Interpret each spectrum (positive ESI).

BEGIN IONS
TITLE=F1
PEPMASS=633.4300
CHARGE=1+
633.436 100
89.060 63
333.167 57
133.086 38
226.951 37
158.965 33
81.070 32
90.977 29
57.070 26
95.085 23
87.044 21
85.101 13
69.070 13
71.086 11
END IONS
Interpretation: Small ions: 95.085 C7H11+, 89.060 C4H9O2+, 87.044 C4H7O2+, 85.101 C6H13+, 81.070 C6H9+, 71.086 C5H11+, 69.070 C5H9+, 57.070 C4H9+. Elutes at 5.1 min.

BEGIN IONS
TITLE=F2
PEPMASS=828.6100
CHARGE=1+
309.278 100 C20H37O2+
89.060 31 C4H9O2+
133.086 18
310.281 15
177.112 5 C8H17O4+
97.101 5 C7H13+
95.086 5 C7H11+
83.086 4
109.101 4
121.101 3
87.044 2
69.070 2
END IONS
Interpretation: Tentatively CCCCCCCCC=CCCCCCCCC(=O)OCCOCCOCCOCCOCCOCCOCCOCCOCCOCCOCCOCCO or a related isomer (C42H82O14, [M+NH4]+). Estimated probability 0.68. Elutes at 5.2 min.
Ranked candidates for C42H82O14 [M+NH4]+: 68% CCCCCCCCC=CCCCCCCCC(=O)OCCOCCOCCOCCOCCOCCOCCOCCOCCOCCOCCOCCO; 32% not listed

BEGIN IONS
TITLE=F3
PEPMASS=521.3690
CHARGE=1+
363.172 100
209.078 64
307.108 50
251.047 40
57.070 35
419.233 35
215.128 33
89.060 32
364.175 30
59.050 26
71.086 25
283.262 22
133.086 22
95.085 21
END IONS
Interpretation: Small ions: 95.085 C7H11+, 89.060 C4H9O2+, 71.086 C5H11+, 59.050 C3H7O+, 57.070 C4H9+. Elutes at 5.2 min.

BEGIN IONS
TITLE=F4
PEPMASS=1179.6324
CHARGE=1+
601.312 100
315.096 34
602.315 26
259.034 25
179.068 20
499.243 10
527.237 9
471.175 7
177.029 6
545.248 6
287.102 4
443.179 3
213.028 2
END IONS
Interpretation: The ion is C56H102NaO20P2+. This ion alone may not settle the call. Much of the strong signal is not assigned to this ion. Elutes at 5.1 min.

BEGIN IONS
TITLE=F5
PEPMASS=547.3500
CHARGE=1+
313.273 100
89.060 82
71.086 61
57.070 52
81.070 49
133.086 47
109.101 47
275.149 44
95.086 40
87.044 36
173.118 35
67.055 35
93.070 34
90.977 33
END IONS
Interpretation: Ranked ion formulas (unconfirmed): C28H51O10+ 0.20; C27H52N2O7P+ 0.13. Small ions: 109.101 C8H13+, 95.086 C7H11+, 93.070 C7H9+, 89.060 C4H9O2+, 87.044 C4H7O2+, 81.070 C6H9+, 71.086 C5H11+, 67.055 C5H7+, 57.070 C4H9+. Elutes at 5.1 min.

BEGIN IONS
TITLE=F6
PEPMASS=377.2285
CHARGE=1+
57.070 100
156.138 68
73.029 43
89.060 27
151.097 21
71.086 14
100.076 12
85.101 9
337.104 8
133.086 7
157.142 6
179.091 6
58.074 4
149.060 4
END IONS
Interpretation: Ranked ion formulas (unconfirmed): C17H33N2O7+ 0.10. Small ions: 89.060 C4H9O2+, 85.101 C6H13+, 73.029 C3H5O2+, 71.086 C5H11+, 57.070 C4H9+. Elutes at 5.1 min.

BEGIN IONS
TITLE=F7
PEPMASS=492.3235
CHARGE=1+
363.172 100 C20H28O4P+
307.109 60 C16H20O4P+
251.047 49 C12H12O4P+
419.235 40 C24H36O4P+ (C4H11N lost)
364.176 21
57.070 12 C4H9+
475.297 11 C28H44O4P+ (NH3 lost)
420.238 11
308.112 10
252.050 6
451.318 5
476.300 3
END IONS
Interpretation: [M+NH4]+ of C28H43O4P; best candidate, uncertain: bis(2,4-ditert-butylphenyl) hydrogen phosphate, CC(C)(C)c1ccc(OP(=O)(O)Oc2ccc(C(C)(C)C)cc2C(C)(C)C)c(C(C)(C)C)c1. Likely class: Organic phosphoric acids and derivatives. Estimated probability 0.64. Elutes at 5.2 min.
Ranked candidates for C28H43O4P [M+NH4]+: 64% bis(2,4-ditert-butylphenyl) hydrogen phosphate, CC(C)(C)c1ccc(OP(=O)(O)Oc2ccc(C(C)(C)C)cc2C(C)(C)C)c(C(C)(C)C)c1; 4% bis(2,6-ditert-butylphenyl) hydrogen phosphate, CC(C)(C)c1cccc(C(C)(C)C)c1OP(=O)(O)Oc1c(C(C)(C)C)cccc1C(C)(C)C; 3% bis(3,5-ditert-butylphenyl) hydrogen phosphate, CC(C)(C)c1cc(OP(=O)(O)Oc2cc(C(C)(C)C)cc(C(C)(C)C)c2)cc(C(C)(C)C)c1; 29% not listed

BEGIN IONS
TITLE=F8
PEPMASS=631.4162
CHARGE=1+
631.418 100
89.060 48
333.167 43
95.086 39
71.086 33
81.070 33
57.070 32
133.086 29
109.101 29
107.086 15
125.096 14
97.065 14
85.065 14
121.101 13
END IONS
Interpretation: Ranked ion formulas (unconfirmed): C37H59O8+ 0.08. Small ions: 109.101 C8H13+, 107.086 C8H11+, 95.086 C7H11+, 89.060 C4H9O2+, 81.070 C6H9+, 71.086 C5H11+, 57.070 C4H9+. Elutes at 5.1 min.

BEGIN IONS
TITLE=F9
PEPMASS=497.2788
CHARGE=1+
497.279 100 precursor
441.216 23 C24H35NaO4P+ (C4H8 lost)
57.070 20 C4H9+
59.050 20 C3H7O+
103.075 16
89.060 16
71.086 14 C5H11+
133.086 11
85.101 9 C6H13+
81.070 8 C6H9+
95.086 7 C7H11+
87.044 7
109.101 6 C8H13+
90.977 6
END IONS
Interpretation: Likely formula C28H43O4P ([M+Na]+, ion C28H43NaO4P+). Likely class: Organic phosphoric acids and derivatives. This ion alone may not settle the call. Estimated probability 0.84. Elutes at 5.2 min.

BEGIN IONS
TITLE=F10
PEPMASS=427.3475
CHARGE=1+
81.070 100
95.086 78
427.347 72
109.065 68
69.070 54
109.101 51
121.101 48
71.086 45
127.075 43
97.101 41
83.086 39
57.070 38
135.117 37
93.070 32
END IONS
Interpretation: Small ions: 135.117 C10H15+, 109.101 C8H13+, 97.101 C7H13+, 95.086 C7H11+, 93.070 C7H9+, 83.086 C6H11+, 81.070 C6H9+, 71.086 C5H11+, 69.070 C5H9+, 57.070 C4H9+. Elutes at 5.1 min.

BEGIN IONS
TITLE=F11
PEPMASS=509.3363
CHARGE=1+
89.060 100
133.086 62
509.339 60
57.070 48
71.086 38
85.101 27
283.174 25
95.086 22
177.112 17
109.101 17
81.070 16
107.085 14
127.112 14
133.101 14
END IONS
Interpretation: Small ions: 109.101 C8H13+, 107.085 C8H11+, 95.086 C7H11+, 89.060 C4H9O2+, 85.101 C6H13+, 81.070 C6H9+, 71.086 C5H11+, 57.070 C4H9+. Elutes at 5.2 min.

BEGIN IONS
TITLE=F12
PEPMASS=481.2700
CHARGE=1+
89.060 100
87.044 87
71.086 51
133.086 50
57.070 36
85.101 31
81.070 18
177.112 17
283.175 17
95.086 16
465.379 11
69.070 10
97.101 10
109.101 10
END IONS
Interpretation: Small ions: 109.101 C8H13+, 97.101 C7H13+, 95.086 C7H11+, 89.060 C4H9O2+, 87.044 C4H7O2+, 85.101 C6H13+, 81.070 C6H9+, 71.086 C5H11+, 69.070 C5H9+, 57.070 C4H9+. Elutes at 5.1 min.

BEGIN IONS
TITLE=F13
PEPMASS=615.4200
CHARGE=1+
317.172 100 C17H26NaO4+
59.050 59 C3H7O+
89.060 58
133.086 36
615.426 32 precursor
71.086 31 C5H11+
57.070 25 C4H9+
85.101 21 C6H13+
117.091 19 C6H13O2+
318.178 18
87.044 14 C4H7O2+
95.086 13 C7H11+
81.070 12 C6H9+
177.112 12
END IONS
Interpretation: Likely formula C35H60O7 ([M+Na]+, ion C35H60NaO7+). Estimated probability 0.76. Elutes at 5.1 min.

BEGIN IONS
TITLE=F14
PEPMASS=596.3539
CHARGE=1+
180.990 100 C4H6O6P+
262.995 45 C8H8O8P+
152.995 19 C3H6O5P+
162.979 18 C4H4O5P+
235.000 16 C7H8O7P+
237.052 13 C8H14O6P+
57.070 12 C4H9+
99.008 11 C4H3O3+
449.195 10
89.060 9 C4H9O2+
319.057 8 C12H16O8P+
244.985 8 C8H6O7P+
219.006 7 C7H8O6P+
71.086 7 C5H11+
END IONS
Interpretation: Likely formula C28H51O10P ([M+NH4]+, ion C28H55NO10P+). Estimated probability 0.77. Elutes at 5.1 min.
Ranked candidates for C28H51O10P [M+NH4]+: 16% CCCCOC(=O)CC(C(=O)OCCCC)P(=O)(OCCCC)C(CC(=O)OCCCC)C(=O)OCCCC (in silico); 84% not listed

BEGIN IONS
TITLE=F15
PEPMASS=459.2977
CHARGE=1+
199.024 100 C8H7O6+
127.039 44 C6H7O3+
217.034 25 C8H9O7+
153.018 10 C7H5O4+
57.070 10 C4H9+
171.029 10 C7H7O5+
95.085 9 C7H11+
200.027 7
273.096 7 C12H17O7+
459.303 6
109.101 6 C8H13+
125.060 5 C7H9O2+
97.065 5 C6H9O+
69.070 5 C5H9+
END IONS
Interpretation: Likely formula C24H42O8 ([M+H]+, ion C24H43O8+). Likely class: Carboxylic acids and derivatives. A better scan would help confirm this. Estimated probability 0.82. Elutes at 5.1 min.
Ranked candidates for C24H42O8 [M+H]+: 30% tetrabutyl butane-1,2,3,4-tetracarboxylate, CCCCOC(=O)CC(C(=O)OCCCC)C(CC(=O)OCCCC)C(=O)OCCCC; 10% tetrakis(2-methylpropyl) butane-1,2,3,4-tetracarboxylate, CC(C)COC(=O)CC(C(=O)OCC(C)C)C(CC(=O)OCC(C)C)C(=O)OCC(C)C; 4% tetrabutan-2-yl butane-1,2,3,4-tetracarboxylate, CCC(C)OC(=O)CC(C(=O)OC(C)CC)C(CC(=O)OC(C)CC)C(=O)OC(C)CC; 3% tetratert-butyl butane-1,2,3,4-tetracarboxylate, CC(C)(C)OC(=O)CC(C(=O)OC(C)(C)C)C(CC(=O)OC(C)(C)C)C(=O)OC(C)(C)C; 53% not listed

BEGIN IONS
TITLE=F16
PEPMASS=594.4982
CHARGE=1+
73.065 100 C4H9O+
145.122 14 C8H17O2+
55.055 12 C4H7+
89.060 5
57.070 4
74.068 3
95.085 3
447.347 3
133.086 3
71.086 2
262.995 2
180.989 2
END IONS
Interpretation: Ion formula probably C32H68NO8+. Estimated probability 0.52. Elutes at 5.2 min.
Ranked candidates for C32H64O8 [M+NH4]+: 32% 1,6,11,16,21,26,31,36-octaoxacyclotetracontane, C1CCOCCCCOCCCCOCCCCOCCCCOCCCCOCCCCOCCCCOC1; 68% not listed

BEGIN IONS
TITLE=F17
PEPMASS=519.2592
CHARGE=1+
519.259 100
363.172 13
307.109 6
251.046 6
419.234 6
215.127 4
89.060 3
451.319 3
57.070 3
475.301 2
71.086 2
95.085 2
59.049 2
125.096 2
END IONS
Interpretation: Small ions: 95.085 C7H11+, 89.060 C4H9O2+, 71.086 C5H11+, 59.049 C3H7O+, 57.070 C4H9+. Elutes at 5.2 min.

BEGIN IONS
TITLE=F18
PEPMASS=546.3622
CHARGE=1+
251.055 100 C12H11O6+
223.060 56 C11H11O5+
325.128 41
269.065 39 C12H13O7+
177.055 27 C10H9O3+
207.065 20 C11H11O4+
179.070 19 C10H11O3+
59.050 19 C3H7O+
381.190 17
307.117 15
87.044 14 C4H7O2+
252.058 13
205.050 12 C11H9O4+
81.070 10 C6H9+
END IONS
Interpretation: Likely formula C28H48O9 ([M+NH4]+, ion C28H52NO9+). Estimated probability 0.87. Elutes at 5.1 min.

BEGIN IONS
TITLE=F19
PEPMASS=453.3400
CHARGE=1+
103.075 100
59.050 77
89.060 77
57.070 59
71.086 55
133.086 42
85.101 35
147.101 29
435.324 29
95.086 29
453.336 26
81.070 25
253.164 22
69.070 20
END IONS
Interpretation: Ranked ion formulas (unconfirmed): C23H49O8+ 0.11. Small ions: 95.086 C7H11+, 89.060 C4H9O2+, 85.101 C6H13+, 81.070 C6H9+, 71.086 C5H11+, 69.070 C5H9+, 59.050 C3H7O+, 57.070 C4H9+. Elutes at 5.1 min.

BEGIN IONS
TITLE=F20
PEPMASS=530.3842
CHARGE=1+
191.179 100 C14H23+
219.061 53
453.336 42 C30H45O3+ (C2H7NO2 lost)
203.143 39 C14H19O+
185.132 37 C14H17+
95.086 34 C7H11+
109.101 27 C8H13+
263.164 26 C16H23O3+
121.101 25
435.326 25 C30H43O2+ (C2H9NO3 lost)
81.070 23 C6H9+
135.117 22 C10H15+
189.164 21 C14H21+
321.240 20 C20H33O3+
END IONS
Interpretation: Likely formula C32H48O5 ([M+NH4]+, ion C32H52NO5+). A better scan would help confirm this. Estimated probability 0.91. Elutes at 5.2 min.

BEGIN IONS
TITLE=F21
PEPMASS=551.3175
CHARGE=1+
551.319 100 precursor
89.060 33 C4H9O2+
57.070 24 C4H9+
95.086 23 C7H11+
71.086 20 C5H11+
85.101 15 C6H13+
477.245 14 C24H38NaO8+ (C4H10O lost)
69.070 13 C5H9+
109.101 12 C8H13+
81.070 11 C6H9+
449.252 7
119.086 7 C9H11+
83.086 7 C6H11+
133.086 7
END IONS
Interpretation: Ion formula probably C28H48NaO9+. A better scan would help confirm this. Estimated probability 0.73. Elutes at 5.2 min.

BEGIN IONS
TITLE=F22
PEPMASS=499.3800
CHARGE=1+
189.164 100 C14H21+
125.060 73 C7H9O2+
81.070 72 C6H9+
95.086 65 C7H11+
97.065 59 C6H9O+
191.179 54 C14H23+
69.070 48 C5H9+
175.148 48 C13H19+
57.070 41 C4H9+
87.044 39 C4H7O2+
143.070 35 C7H11O3+
109.101 33 C8H13+
90.977 33
209.117 32 C12H17O3+
END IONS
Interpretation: Ion formula probably C32H51O4+. Estimated probability 0.59. Elutes at 5.2 min.

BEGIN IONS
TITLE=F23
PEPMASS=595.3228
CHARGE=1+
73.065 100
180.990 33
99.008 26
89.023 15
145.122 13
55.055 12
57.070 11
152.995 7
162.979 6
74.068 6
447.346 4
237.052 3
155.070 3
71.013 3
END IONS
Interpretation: Ranked ion formulas (unconfirmed): C28H52O11P+ 0.13. Small ions: 99.008 C4H3O3+, 89.023 C3H5O3+, 57.070 C4H9+, 55.055 C4H7+. Elutes at 5.1 min.

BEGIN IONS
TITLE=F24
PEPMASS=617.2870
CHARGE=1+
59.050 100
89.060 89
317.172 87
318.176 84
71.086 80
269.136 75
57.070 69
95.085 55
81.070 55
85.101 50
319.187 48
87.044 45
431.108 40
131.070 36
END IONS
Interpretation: Small ions: 95.085 C7H11+, 89.060 C4H9O2+, 87.044 C4H7O2+, 85.101 C6H13+, 81.070 C6H9+, 71.086 C5H11+, 59.050 C3H7O+, 57.070 C4H9+. Elutes at 5.1 min.

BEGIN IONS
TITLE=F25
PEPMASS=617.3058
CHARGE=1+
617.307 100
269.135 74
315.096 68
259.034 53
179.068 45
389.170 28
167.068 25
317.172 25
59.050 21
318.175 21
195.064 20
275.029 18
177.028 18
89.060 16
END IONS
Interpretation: Small ions: 89.060 C4H9O2+, 59.050 C3H7O+. Elutes at 5.1 min.

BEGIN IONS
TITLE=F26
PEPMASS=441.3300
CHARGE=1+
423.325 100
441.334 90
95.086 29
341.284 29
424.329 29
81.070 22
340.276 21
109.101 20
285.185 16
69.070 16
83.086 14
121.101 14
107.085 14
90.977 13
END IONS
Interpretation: Small ions: 109.101 C8H13+, 107.085 C8H11+, 95.086 C7H11+, 83.086 C6H11+, 81.070 C6H9+, 69.070 C5H9+. Elutes at 5.1 min.

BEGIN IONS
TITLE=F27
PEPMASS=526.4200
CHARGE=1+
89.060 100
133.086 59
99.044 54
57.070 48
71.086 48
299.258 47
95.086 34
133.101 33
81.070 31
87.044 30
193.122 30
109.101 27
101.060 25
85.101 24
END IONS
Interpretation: Small ions: 109.101 C8H13+, 95.086 C7H11+, 89.060 C4H9O2+, 87.044 C4H7O2+, 85.101 C6H13+, 81.070 C6H9+, 71.086 C5H11+, 57.070 C4H9+. Elutes at 5.1 min.

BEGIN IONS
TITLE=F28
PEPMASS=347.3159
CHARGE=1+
89.060 100
151.096 28 C6H15O4+
71.086 28 C5H11+
57.070 27 C4H9+
133.086 18
85.101 17 C6H13+
107.070 6 C4H11O3+
90.063 4
87.044 4
83.086 3
69.070 3
97.101 2
73.065 2
END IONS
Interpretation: Likely 2-[2-(2-tetradecoxyethoxy)ethoxy]ethanol, CCCCCCCCCCCCCCOCCOCCOCCO or a close isomer (C20H42O4, [M+H]+). Estimated probability 0.71. Elutes at 5.1 min.
Ranked candidates for C20H42O4 [M+H]+: 71% 2-[2-(2-tetradecoxyethoxy)ethoxy]ethanol, CCCCCCCCCCCCCCOCCOCCOCCO; 29% not listed

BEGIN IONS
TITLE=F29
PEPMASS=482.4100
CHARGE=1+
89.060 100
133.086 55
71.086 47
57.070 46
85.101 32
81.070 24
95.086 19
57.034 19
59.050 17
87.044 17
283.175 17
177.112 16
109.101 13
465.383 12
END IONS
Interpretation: Neutral losses: NH3 to 465.383. Small ions: 109.101 C8H13+, 95.086 C7H11+, 89.060 C4H9O2+, 87.044 C4H7O2+, 85.101 C6H13+, 81.070 C6H9+, 71.086 C5H11+, 59.050 C3H7O+, 57.070 C4H9+, 57.034 C3H5O+. Elutes at 5.1 min.

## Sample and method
Species: Homo sapiens
Instrument: Q Exactive
Study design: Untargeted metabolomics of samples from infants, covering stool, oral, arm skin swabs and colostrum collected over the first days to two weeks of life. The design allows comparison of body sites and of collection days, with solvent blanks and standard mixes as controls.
Material: oral cavity swab
Method: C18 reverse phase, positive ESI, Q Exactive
Extract: ethanol-water (9:1)
Time: day 2
Keywords: SEED, untargeted metabolomics, fecal
Accession: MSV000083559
